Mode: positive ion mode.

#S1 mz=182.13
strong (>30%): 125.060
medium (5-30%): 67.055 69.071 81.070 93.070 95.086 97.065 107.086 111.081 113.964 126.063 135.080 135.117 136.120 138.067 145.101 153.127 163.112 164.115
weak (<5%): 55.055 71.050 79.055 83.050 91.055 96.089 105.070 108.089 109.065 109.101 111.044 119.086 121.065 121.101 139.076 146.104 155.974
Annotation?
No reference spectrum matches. No confident formula. Fragments with one fitting formula: 135.117 C10H15+, 107.086 C8H11+, 97.065 C6H9O+, 95.086 C7H11+, 93.070 C7H9+, 81.070 C6H9+, 69.071 C5H9+, 67.055 C5H7+. Retention 5.1 min.

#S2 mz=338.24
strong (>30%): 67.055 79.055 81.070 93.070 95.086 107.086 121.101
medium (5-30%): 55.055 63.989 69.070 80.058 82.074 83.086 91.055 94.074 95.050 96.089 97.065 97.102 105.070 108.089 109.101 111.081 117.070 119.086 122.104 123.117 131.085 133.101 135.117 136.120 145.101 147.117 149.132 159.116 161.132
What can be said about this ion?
Best ion formula, uncertain: C20H33O4+. The selected precursor is its M+1 isotope peak. Retention 5.1 min.

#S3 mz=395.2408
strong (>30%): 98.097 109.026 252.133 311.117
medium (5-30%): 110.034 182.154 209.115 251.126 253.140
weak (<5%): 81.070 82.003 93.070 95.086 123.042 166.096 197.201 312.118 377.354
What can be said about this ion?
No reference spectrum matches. No confident formula. Fragments with one fitting formula: 110.034 C4H4N3O+, 98.097 C6H12N+. Retention 5.0 min.

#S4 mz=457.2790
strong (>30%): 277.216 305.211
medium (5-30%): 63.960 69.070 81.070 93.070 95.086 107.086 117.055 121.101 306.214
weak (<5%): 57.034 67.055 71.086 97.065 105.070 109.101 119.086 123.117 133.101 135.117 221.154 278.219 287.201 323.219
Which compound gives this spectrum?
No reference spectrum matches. No confident formula. Fragments with one fitting formula: 117.055 C5H9O3+, 107.086 C8H11+, 95.086 C7H11+, 93.070 C7H9+, 81.070 C6H9+, 69.070 C5H9+. Retention 5.0 min.

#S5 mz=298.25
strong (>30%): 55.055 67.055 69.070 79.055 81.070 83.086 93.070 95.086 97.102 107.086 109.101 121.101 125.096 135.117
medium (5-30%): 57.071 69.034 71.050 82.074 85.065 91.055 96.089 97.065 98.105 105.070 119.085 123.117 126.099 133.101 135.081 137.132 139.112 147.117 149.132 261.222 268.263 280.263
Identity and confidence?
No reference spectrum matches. No confident formula. Fragments with one fitting formula: 149.132 C11H17+, 147.117 C11H15+, 137.132 C10H17+, 135.117 C10H15+, 123.117 C9H15+, 119.085 C9H11+, 109.101 C8H13+, 107.086 C8H11+, 105.070 C8H9+, 97.102 C7H13+, 95.086 C7H11+, 93.070 C7H9+, 91.055 C7H7+, 85.065 C5H9O+, 83.086 C6H11+, 81.070 C6H9+, 79.055 C6H7+, 71.050 C4H7O+, 69.070 C5H9+, 69.034 C4H5O+, 67.055 C5H7+, 57.071 C4H9+, 55.055 C4H7+. Retention 5.0 min.

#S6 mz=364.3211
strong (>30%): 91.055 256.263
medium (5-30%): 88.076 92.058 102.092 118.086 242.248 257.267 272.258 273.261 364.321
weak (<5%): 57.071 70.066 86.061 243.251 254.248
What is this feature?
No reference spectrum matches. No confident formula. Fragments with one fitting formula: 118.086 C5H12NO2+, 102.092 C5H12NO+, 91.055 C7H7+, 88.076 C4H10NO+. Retention 5.0 min.

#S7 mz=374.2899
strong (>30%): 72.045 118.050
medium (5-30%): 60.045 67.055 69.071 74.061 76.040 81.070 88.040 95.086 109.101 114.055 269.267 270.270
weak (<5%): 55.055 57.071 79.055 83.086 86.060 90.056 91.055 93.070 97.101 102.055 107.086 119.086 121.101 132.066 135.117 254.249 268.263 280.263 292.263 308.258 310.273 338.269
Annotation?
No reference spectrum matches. No confident formula. Fragments with one fitting formula: 118.050 C4H8NO3+, 114.055 C5H8NO2+, 109.101 C8H13+, 95.086 C7H11+, 88.040 C3H6NO2+, 81.070 C6H9+, 76.040 C2H6NO2+, 74.061 C3H8NO+, 72.045 C3H6NO+, 69.071 C5H9+, 67.055 C5H7+, 60.045 C2H6NO+. Retention 5.1 min.

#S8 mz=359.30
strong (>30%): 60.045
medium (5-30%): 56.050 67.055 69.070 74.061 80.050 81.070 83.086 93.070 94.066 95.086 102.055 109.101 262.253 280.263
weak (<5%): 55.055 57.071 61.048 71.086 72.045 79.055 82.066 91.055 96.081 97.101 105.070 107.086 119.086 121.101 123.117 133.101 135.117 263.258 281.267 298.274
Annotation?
The ion is C20H40NO4+. The selected precursor is its M+1 isotope peak. Retention 5.1 min.

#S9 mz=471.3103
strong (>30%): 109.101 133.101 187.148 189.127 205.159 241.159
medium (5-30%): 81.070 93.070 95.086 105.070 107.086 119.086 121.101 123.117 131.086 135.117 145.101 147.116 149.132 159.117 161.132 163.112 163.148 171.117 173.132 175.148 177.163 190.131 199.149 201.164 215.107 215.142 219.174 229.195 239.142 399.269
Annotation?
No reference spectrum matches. No confident formula. Fragments with one fitting formula: 173.132 C13H17+, 171.117 C13H15+, 163.148 C12H19+, 161.132 C12H17+, 159.117 C12H15+, 149.132 C11H17+, 147.116 C11H15+, 145.101 C11H13+, 135.117 C10H15+, 131.086 C10H11+, 123.117 C9H15+, 119.086 C9H11+, 109.101 C8H13+, 107.086 C8H11+, 105.070 C8H9+, 95.086 C7H11+, 93.070 C7H9+, 81.070 C6H9+. Retention 5.0 min.

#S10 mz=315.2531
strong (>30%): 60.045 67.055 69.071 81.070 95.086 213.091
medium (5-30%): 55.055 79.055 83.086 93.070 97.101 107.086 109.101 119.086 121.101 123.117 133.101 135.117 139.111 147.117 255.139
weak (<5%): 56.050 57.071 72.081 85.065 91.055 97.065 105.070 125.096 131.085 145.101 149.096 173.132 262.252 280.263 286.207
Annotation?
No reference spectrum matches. No confident formula. Fragments with one fitting formula: 123.117 C9H15+, 109.101 C8H13+, 107.086 C8H11+, 97.101 C7H13+, 95.086 C7H11+, 93.070 C7H9+, 83.086 C6H11+, 81.070 C6H9+, 79.055 C6H7+, 69.071 C5H9+, 67.055 C5H7+, 60.045 C2H6NO+, 55.055 C4H7+. Retention 5.0 min.

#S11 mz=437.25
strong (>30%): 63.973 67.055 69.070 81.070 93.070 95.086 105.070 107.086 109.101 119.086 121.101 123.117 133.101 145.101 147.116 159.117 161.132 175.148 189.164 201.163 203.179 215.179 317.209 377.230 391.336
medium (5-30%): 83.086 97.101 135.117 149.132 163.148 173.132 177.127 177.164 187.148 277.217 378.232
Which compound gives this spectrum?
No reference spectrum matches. No confident formula. Fragments with one fitting formula: 173.132 C13H17+, 163.148 C12H19+, 159.117 C12H15+, 149.132 C11H17+, 145.101 C11H13+, 135.117 C10H15+, 123.117 C9H15+, 119.086 C9H11+, 109.101 C8H13+, 107.086 C8H11+, 105.070 C8H9+, 97.101 C7H13+, 95.086 C7H11+, 93.070 C7H9+, 83.086 C6H11+, 81.070 C6H9+, 69.070 C5H9+, 67.055 C5H7+. Retention 5.1 min.

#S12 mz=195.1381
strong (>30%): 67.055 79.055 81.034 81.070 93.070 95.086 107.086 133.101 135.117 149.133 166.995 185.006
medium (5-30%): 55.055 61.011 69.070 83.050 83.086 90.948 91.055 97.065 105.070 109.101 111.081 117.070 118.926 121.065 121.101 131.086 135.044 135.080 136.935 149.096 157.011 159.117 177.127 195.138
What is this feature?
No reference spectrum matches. No confident formula. Fragments with one fitting formula: 149.133 C11H17+, 135.117 C10H15+, 109.101 C8H13+, 107.086 C8H11+, 105.070 C8H9+, 95.086 C7H11+, 93.070 C7H9+, 91.055 C7H7+, 83.086 C6H11+, 83.050 C5H7O+, 81.070 C6H9+, 81.034 C5H5O+, 79.055 C6H7+, 69.070 C5H9+, 67.055 C5H7+, 55.055 C4H7+. Retention 5.0 min.

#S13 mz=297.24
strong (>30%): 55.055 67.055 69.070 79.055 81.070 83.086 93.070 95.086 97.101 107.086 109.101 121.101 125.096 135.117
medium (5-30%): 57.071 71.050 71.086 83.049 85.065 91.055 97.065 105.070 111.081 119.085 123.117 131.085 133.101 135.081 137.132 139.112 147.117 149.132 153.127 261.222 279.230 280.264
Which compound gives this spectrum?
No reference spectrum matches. No confident formula. Fragments with one fitting formula: 97.101 C7H13+, 95.086 C7H11+, 93.070 C7H9+, 91.055 C7H7+, 85.065 C5H9O+, 83.086 C6H11+, 83.049 C5H7O+, 81.070 C6H9+, 79.055 C6H7+, 71.086 C5H11+, 71.050 C4H7O+, 69.070 C5H9+, 67.055 C5H7+, 57.071 C4H9+, 55.055 C4H7+. Retention 5.0 min.

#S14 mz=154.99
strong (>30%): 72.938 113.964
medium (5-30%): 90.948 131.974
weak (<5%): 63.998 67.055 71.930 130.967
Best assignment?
Likely inorganic or metal-containing ion. Retention 5.0 min.

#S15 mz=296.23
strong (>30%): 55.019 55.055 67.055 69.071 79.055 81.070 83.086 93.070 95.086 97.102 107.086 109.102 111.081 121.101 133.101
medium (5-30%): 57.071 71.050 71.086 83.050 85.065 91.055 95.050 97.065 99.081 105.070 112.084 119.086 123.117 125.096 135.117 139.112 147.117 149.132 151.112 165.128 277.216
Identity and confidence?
The ion is C18H31O3+. The selected precursor is its M+1 isotope peak. Retention 4.9 min.

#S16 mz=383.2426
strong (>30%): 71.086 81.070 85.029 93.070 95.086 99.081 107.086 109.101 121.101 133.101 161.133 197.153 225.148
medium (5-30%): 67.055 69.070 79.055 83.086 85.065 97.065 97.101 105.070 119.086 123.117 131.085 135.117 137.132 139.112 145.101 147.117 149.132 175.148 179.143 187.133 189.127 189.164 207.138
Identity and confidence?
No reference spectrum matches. No confident formula. Fragments with one fitting formula: 161.133 C12H17+, 149.132 C11H17+, 147.117 C11H15+, 145.101 C11H13+, 137.132 C10H17+, 135.117 C10H15+, 131.085 C10H11+, 123.117 C9H15+, 119.086 C9H11+, 109.101 C8H13+, 107.086 C8H11+, 105.070 C8H9+, 97.101 C7H13+, 95.086 C7H11+, 93.070 C7H9+, 85.065 C5H9O+, 85.029 C4H5O2+, 83.086 C6H11+, 81.070 C6H9+, 79.055 C6H7+, 71.086 C5H11+, 69.070 C5H9+, 67.055 C5H7+. Retention 5.0 min.

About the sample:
Source: Euphorbiaceae
Mass spectrometer: Q-Exactive Plus
Preparation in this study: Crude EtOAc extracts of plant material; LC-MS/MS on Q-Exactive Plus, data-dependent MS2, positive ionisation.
Method: Q-Exactive Plus, ddMS2, positive mode
Setting: New Caledonia
Extract: ethyl acetate
Material: plant crude extract
Dataset: New Caledonian Euphorbiaceae part2
